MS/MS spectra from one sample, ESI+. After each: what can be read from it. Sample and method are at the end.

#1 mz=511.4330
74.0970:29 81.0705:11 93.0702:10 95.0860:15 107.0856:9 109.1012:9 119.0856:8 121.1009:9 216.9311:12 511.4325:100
C29H60NaO5+; most likely C29H60O5 as [M+Na]+. No structure assigned. This ion alone may not settle the call. Confidence 0.91. Elutes at 8.1 min.
Peaks: 511.4325 = C29H60NaO5+ precursor | 119.0856 = C9H11+ | 109.1012 = C8H13+ | 107.0856 = C8H11+ | 95.0860 = C7H11+ | 93.0702 = C7H9+ | 81.0705 = C6H9+

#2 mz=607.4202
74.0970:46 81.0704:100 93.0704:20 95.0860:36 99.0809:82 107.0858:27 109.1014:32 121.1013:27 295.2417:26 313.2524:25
Best ion formula, uncertain: C35H59O8+. Confidence 0.63. Elutes at 8.1 min.
Peaks: 313.2524 = C22H33O+ | 295.2417 = C22H31+ | 109.1014 = C8H13+ | 107.0858 = C8H11+ | 99.0809 = C6H11O+ | 95.0860 = C7H11+ | 93.0704 = C7H9+ | 81.0704 = C6H9+

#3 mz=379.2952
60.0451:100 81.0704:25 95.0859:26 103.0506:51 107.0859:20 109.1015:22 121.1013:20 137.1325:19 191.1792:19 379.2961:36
Best ion formula, uncertain: C22H39N2O3+. Confidence 0.69. Elutes at 8.1 min.
Peaks: 379.2961 = C22H39N2O3+ precursor | 191.1792 = C14H23+ | 137.1325 = C10H17+ | 109.1015 = C8H13+ | 107.0859 = C8H11+ | 103.0506 = C3H7N2O2+ | 95.0859 = C7H11+ | 81.0704 = C6H9+ | 60.0451 = C2H6NO+

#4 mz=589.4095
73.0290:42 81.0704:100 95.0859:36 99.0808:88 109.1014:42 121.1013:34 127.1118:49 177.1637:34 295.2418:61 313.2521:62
C35H57O7+; most likely C35H56O7 as [M+H]+. No structure assigned. Confidence 0.80. Elutes at 8.1 min.
Peaks: 313.2521 = C22H33O+ | 295.2418 = C22H31+ | 177.1637 = C13H21+ | 127.1118 = C8H15O+ | 109.1014 = C8H13+ | 99.0808 = C6H11O+ | 95.0859 = C7H11+ | 81.0704 = C6H9+ | 73.0290 = C3H5O2+

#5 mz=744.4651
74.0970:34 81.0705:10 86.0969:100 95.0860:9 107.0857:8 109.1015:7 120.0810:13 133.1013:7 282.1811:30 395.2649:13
Small ions: 120.0810 C8H10N+, 109.1015 C8H13+, 107.0857 C8H11+, 95.0860 C7H11+, 86.0969 C5H12N+. Often a marker: 86.0969 (leucine or isoleucine immonium); isomers are possible. Elutes at 8.1 min.

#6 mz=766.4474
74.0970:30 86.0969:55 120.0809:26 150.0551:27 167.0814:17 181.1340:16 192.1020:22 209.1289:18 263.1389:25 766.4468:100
Small ions: 167.0814 C8H11N2O2+, 120.0809 C8H10N+, 86.0969 C5H12N+. Often a marker: 120.0809 (phenylalanine immonium), 86.0969 (leucine or isoleucine immonium); isomers are possible. Elutes at 8.1 min.

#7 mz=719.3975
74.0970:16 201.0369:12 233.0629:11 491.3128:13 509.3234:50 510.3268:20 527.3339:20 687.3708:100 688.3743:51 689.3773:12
Best ion formula, uncertain: C37H60NaO12+. Confidence 0.81. Elutes at 8.2 min.
Peaks: 687.3708 = C36H56NaO11+ (CH4O lost) | 527.3339 = C30H48NaO6+ | 509.3234 = C30H46NaO5+ | 491.3128 = C30H44NaO4+ | 233.0629 = C7H14NaO7+ | 201.0369 = C6H10NaO6+

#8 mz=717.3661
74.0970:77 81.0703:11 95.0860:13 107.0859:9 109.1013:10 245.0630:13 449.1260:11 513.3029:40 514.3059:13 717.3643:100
C33H58NaO15+; most likely C33H58O15 as [M+Na]+. No structure assigned. This ion alone may not settle the call. Confidence 0.74. Elutes at 8.1 min.
Peaks: 717.3643 = C33H58NaO15+ precursor | 513.3029 = C25H46NaO9+ | 449.1260 = C16H26NaO13+ | 245.0630 = C8H14NaO7+ | 109.1013 = C8H13+ | 107.0859 = C8H11+ | 95.0860 = C7H11+ | 81.0703 = C6H9+

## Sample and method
Source given for the study: environmental samples
Instrument: Q Exactive HF
Preparation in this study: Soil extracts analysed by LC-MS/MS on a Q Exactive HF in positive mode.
Setting: forest
Method: positive mode LC-MS/MS, Q Exactive HF
Material: forest soil
Title: Tuebingen Forest Soil Meta-Metabolome
Tags: Soil, Meta-Metabolome
